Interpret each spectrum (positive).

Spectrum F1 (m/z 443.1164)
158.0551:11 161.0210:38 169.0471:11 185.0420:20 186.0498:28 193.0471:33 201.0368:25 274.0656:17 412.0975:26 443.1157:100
Likely formula C17H24O12 ([M+Na]+, ion C17H24NaO12+). Estimated probability 0.81. Eluted at 112 s.
Assigned peaks: 161.0210 C7H6NaO3+; 169.0471 C6H10NaO4+; 185.0420 C6H10NaO5+; 193.0471 C8H10NaO4+; 201.0368 C6H10NaO6+; 412.0975 C16H21NaO11+•; 443.1157 C17H24NaO12+ precursor

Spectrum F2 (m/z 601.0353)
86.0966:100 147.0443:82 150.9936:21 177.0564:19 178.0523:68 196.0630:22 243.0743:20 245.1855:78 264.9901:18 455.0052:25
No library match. No confident formula. Fragments with one fitting formula: 86.0966 C5H12N+. Eluted at 115 s.

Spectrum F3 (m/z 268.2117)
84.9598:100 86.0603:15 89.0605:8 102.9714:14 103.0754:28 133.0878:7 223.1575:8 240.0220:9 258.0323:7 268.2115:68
Ion formula probably C12H30NO5+. A better scan would help confirm this. Eluted at 118 s.

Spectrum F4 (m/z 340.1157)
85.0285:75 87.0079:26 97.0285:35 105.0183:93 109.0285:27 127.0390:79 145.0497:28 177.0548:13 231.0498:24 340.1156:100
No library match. Tentative formulas, best first: C12H23NO8P+ 0.55. Under C12H23NO8P+: fragments: 177.0548 C10H9O3+, 145.0497 C6H9O4+, 127.0390 C6H7O3+, 109.0285 C6H5O2+, 105.0183 C3H5O4+, 97.0285 C5H5O2+, 87.0079 C3H3O3+, 85.0285 C4H5O2+. Eluted at 112 s.

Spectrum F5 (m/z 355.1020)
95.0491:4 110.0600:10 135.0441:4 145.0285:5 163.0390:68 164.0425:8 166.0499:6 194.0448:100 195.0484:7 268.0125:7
Ion formula C16H19O9+; adduct and structure open. Some main peaks are unassigned, so the spectrum may be mixed. Eluted at 119 s.

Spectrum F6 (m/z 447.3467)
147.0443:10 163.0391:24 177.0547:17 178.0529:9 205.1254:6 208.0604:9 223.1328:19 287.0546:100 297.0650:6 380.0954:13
Ion formula probably C28H47O4+. Some main peaks are unassigned, so the spectrum may be mixed. Eluted at 116 s.

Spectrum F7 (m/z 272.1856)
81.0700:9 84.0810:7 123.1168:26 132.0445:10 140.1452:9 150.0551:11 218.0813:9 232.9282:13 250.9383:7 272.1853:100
Ion formula probably C14H26NO4+. Eluted at 111 s.

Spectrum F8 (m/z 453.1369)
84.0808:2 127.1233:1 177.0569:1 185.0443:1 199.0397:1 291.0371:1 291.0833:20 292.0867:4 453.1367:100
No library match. No confident formula. Losses from the precursor: C6H10O5 to 291.0833. Fragments with one fitting formula: 127.1233 C7H15N2+, 84.0808 C5H10N+. Eluted at 110 s.

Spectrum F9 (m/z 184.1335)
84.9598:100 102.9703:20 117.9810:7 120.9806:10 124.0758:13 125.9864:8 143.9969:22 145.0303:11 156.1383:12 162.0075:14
Ion formula C10H18NO2+; adduct and structure open. Another ion of the same compound would help confirm this. Some main peaks are unassigned, so the spectrum may be mixed. Eluted at 116 s.

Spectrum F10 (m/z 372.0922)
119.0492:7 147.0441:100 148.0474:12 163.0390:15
Ion formula probably C15H18NO10+. Estimated probability 0.52. Eluted at 105 s.
Assigned peaks: 119.0492 C8H7O+; 147.0441 C9H7O2+; 163.0390 C9H7O3+

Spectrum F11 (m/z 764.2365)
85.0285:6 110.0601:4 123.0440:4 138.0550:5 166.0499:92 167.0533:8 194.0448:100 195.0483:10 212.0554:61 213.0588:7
Ion formula probably C30H42N3O20+. Another ion of the same compound would help confirm this. Estimated probability 0.53. Eluted at 119 s.
Assigned peaks: 85.0285 C4H5O2+; 138.0550 C7H8NO2+; 166.0499 C8H8NO3+; 194.0448 C9H8NO4+; 212.0554 C9H10NO5+

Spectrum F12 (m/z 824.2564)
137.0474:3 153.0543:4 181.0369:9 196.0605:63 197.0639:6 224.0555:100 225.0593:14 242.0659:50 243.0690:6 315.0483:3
Ion formula probably C32H46N3O22+. Another ion of the same compound would help confirm this. Estimated probability 0.74. Eluted at 123 s.
Assigned peaks: 153.0543 C8H9O3+; 196.0605 C9H10NO4+; 224.0555 C10H10NO5+; 242.0659 C10H12NO6+

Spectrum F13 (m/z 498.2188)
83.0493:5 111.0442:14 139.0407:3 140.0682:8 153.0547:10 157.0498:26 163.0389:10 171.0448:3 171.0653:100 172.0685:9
Likely formula C20H32O13 ([M+NH4]+, ion C20H36NO13+). Estimated probability 0.83. Eluted at 115 s.
Assigned peaks: 83.0493 C5H7O+; 111.0442 C6H7O2+; 153.0547 C8H9O3+; 157.0498 C7H9O4+; 163.0389 C9H7O3+; 171.0653 C8H11O4+

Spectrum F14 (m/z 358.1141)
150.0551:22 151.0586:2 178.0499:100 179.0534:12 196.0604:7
[M+H]+ of C15H19NO9; probably HMBOA + O-Hex, COc1ccc2c(c1)OC(OC1OC(CO)C(O)C(O)C1O)C(=O)N2 or a near isomer. Estimated probability 0.75. Eluted at 115 s.
Assigned peaks: 150.0551 C8H8NO2+; 178.0499 C9H8NO3+; 196.0604 C9H10NO4+
Structure candidates for C15H19NO9 [M+H]+, most likely first: HMBOA + O-Hex, COc1ccc2c(c1)OC(OC1OC(CO)C(O)C(O)C1O)C(=O)N2 75%; COc1ccc2c(c1)OC(C1OC(CO)C(O)C(O)C1O)C(=O)N2O 3%; none of these 22%

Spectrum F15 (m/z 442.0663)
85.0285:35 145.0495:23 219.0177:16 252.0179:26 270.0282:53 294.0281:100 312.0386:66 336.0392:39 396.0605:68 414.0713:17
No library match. Tentative formulas, best first: C20H18ClNNaO7+ 0.45. Losses from the precursor: CO to 414.0713, CH2O2 to 396.0605. Fragments with one fitting formula: 85.0285 C4H5O2+. Eluted at 117 s.

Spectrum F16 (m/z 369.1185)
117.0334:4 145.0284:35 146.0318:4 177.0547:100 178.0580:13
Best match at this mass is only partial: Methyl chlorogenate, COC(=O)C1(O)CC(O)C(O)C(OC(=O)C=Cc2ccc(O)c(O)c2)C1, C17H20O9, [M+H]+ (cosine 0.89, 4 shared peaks). Tentative formulas, best first: C18H17N4O5+ 0.16. Eluted at 107 s.

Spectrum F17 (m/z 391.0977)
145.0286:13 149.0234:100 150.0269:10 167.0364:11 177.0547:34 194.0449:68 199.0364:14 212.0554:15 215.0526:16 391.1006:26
[M+Na]+ of C17H20O9; probably 3-O-Feruloylquinic acid, COc1cc(C=CC(=O)OC2CC(O)(C(=O)O)CC(O)C2O)ccc1O or a near isomer. Estimated probability 0.81. Eluted at 108 s.
Assigned peaks: 145.0286 C9H5O2+; 149.0234 C8H5O3+; 177.0547 C10H9O3+; 199.0364 C10H8NaO3+; 215.0526 C7H12NaO6+; 391.1006 C17H20NaO9+ precursor
Structure candidates for C17H20O9 [M+Na]+, most likely first: 3-O-Feruloylquinic acid, COc1cc(C=CC(=O)OC2CC(O)(C(=O)O)CC(O)C2O)ccc1O 35%; 4-Feruloylquinic acid, COc1cc(C=CC(=O)OC2C(O)CC(O)(C(=O)O)CC2O)ccc1O 26%; COc1ccc(C=CC(=O)OC2C(O)CC(O)(C(=O)O)CC2O)cc1O 4%; none of these 35%

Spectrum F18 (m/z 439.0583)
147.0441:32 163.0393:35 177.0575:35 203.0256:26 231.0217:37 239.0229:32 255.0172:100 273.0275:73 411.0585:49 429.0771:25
Likely calcium adduct ion: CaC12H21N3O10S+. Estimated probability 0.56. Eluted at 107 s.

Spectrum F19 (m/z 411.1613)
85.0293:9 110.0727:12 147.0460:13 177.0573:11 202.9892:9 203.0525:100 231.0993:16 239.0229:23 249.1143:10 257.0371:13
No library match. No confident formula. Losses from the precursor: C6H12O6 to 231.0993. Fragments with one fitting formula: 85.0293 C4H5O2+. Eluted at 114 s.

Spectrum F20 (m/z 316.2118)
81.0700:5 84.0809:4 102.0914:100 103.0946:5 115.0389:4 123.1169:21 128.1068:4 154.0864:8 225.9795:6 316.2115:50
Likely formula C16H29NO5 ([M+H]+, ion C16H30NO5+). Class: Fatty Acyls. Estimated probability 0.90. Eluted at 107 s.
Assigned peaks: 81.0700 C6H9+; 102.0914 C5H12NO+; 115.0389 C5H7O3+; 123.1169 C9H15+; 154.0864 C8H12NO2+; 316.2115 C16H30NO5+ precursor
Structure candidates for C16H29NO5 [M+H]+, most likely first: COC(=O)CCC(=O)OCCN1C(C)(C)CC(O)CC1(C)C 11%; CC1(C)CC(OC(=O)CCCC(=O)O)CC(C)(C)N1CCO (in silico) 3%; COC(=O)CCC(=O)OC1CC(C)(C)N(CCO)C(C)(C)C1 (in silico) 3%; none of these 83%

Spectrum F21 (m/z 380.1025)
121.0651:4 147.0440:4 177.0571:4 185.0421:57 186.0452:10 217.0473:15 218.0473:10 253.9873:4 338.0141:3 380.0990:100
Likely formula C16H20O9 ([M+Na]+, ion C16H20NaO9+). What was isolated is the M+1 isotope of that ion. Estimated probability 0.88. Eluted at 114 s.

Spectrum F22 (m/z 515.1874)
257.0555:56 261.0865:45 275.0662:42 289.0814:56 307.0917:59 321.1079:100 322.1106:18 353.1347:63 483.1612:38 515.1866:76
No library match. Tentative formulas, best first: C23H35N2O7S2+ 0.13. Losses from the precursor: CH4O to 483.1612, C6H10O5 to 353.1347. Eluted at 107 s.

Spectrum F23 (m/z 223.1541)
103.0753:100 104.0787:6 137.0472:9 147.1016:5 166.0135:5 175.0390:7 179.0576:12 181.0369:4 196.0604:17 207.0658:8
[M+H]+ of C10H22O5; probably Tetraglyme, COCCOCCOCCOCCOC or a near isomer. Estimated probability 0.76. Eluted at 118 s.
Assigned peaks: 103.0753 C5H11O2+; 147.1016 C7H15O3+
Structure candidates for C10H22O5 [M+H]+, most likely first: Tetraglyme, COCCOCCOCCOCCOC 48%; none of these 52%

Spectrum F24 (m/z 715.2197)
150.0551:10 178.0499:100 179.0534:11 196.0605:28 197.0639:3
Ion formula probably C30H39N2O18+. Estimated probability 0.84. Eluted at 117 s.
Assigned peaks: 150.0551 C8H8NO2+; 178.0499 C9H8NO3+; 196.0605 C9H10NO4+
Structure candidates for C15H19NO9 [2M+H]+, most likely first: HMBOA + O-Hex, COc1ccc2c(c1)OC(OC1OC(CO)C(O)C(O)C1O)C(=O)N2 30%; COc1ccc2c(c1)OC(C1OC(CO)C(O)C(O)C1O)C(=O)N2O 3%; CON1C(=O)C(OC2OC(CO)C(O)C(O)C2O)Oc2ccccc21 3%; none of these 64%

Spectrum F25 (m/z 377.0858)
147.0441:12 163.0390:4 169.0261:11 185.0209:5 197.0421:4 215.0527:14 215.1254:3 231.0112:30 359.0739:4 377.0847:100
Tentatively Chlorogenic Acid, O=C(C=Cc1ccc(O)c(O)c1)OC1CC(O)(C(=O)O)CC(O)C1O (C16H18O9, [M+Na]+). Class: Organooxygen compounds. Estimated probability 0.60. Eluted at 104 s.
Assigned peaks: 147.0441 C9H7O2+; 163.0390 C9H7O3+; 169.0261 C9H6NaO2+; 185.0209 C9H6NaO3+; 197.0421 C7H10NaO5+; 215.0527 C7H12NaO6+; 231.0112 C6H8NaO8+; 359.0739 C16H16NaO8+; 377.0847 C16H18NaO9+ precursor
Structure candidates for C16H18O9 [M+Na]+, most likely first: Chlorogenic Acid, O=C(C=Cc1ccc(O)c(O)c1)OC1CC(O)(C(=O)O)CC(O)C1O 60%; Cryptochlorogenic acid, O=C(C=Cc1ccc(O)c(O)c1)OC1C(O)CC(O)(C(=O)O)CC1O 9%; 1-Caffeoylquinic acid, O=C(C=Cc1ccc(O)c(O)c1)OC1(C(=O)O)CC(O)C(O)C(O)C1 3%; none of these 28%

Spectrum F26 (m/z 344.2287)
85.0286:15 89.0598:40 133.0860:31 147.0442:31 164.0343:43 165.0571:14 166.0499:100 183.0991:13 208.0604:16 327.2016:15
Ion formula probably C14H34NO8+. Eluted at 109 s.

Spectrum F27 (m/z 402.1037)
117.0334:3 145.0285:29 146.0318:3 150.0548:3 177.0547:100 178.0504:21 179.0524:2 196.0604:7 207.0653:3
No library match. Tentative formulas, best first: C16H20NO11+ 0.77; C17H24NO6S2+ 0.11. Under C16H20NO11+: fragments: 196.0604 C9H10NO4+, 178.0504 C9H8NO3+, 177.0547 C10H9O3+, 145.0285 C9H5O2+. Eluted at 116 s.

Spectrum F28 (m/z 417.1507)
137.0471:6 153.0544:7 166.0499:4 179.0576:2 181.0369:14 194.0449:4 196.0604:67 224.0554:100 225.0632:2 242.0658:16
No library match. Tentative formulas, best first: C17H25N2O10+ 0.53. The first would be C17H24N2O10 as [M+H]+. Under C17H25N2O10+: main product ions: 242.0658 C10H12NO6+, 224.0554 C10H10NO5+, 196.0604 C9H10NO4+, 153.0544 C8H9O3+. Eluted at 119 s.

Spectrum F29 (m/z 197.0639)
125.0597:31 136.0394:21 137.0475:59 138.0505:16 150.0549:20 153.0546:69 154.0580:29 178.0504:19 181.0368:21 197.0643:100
Likely formula C9H9NO4 ([M+H]+, ion C9H10NO4+). What was isolated is the M+1 isotope of that ion. Estimated probability 0.91. Eluted at 122 s.

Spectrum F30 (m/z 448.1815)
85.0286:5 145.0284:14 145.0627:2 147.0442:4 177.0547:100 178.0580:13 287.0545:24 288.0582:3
Ion formula probably C19H30NO11+. Estimated probability 0.63. Eluted at 112 s.
Assigned peaks: 85.0286 C4H5O2+; 145.0284 C9H5O2+; 177.0547 C10H9O3+
Structure candidates for C19H26O11 [M+NH4]+, most likely first: Regaloside F, COc1cc(C=CC(=O)OCC(O)COC2OC(CO)C(O)C(O)C2O)ccc1O 42%; none of these 58%

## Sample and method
Sample origin: Zea mays with Bacillus subtilis
Instrument: Q-Exactive
Preparation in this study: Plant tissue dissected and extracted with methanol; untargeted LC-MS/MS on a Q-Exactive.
Extract: methanol
Treatment: Bacillus subtilis inoculation
Material: corn plant tissue
Study: Corn-Bacillus Interaction V
Repository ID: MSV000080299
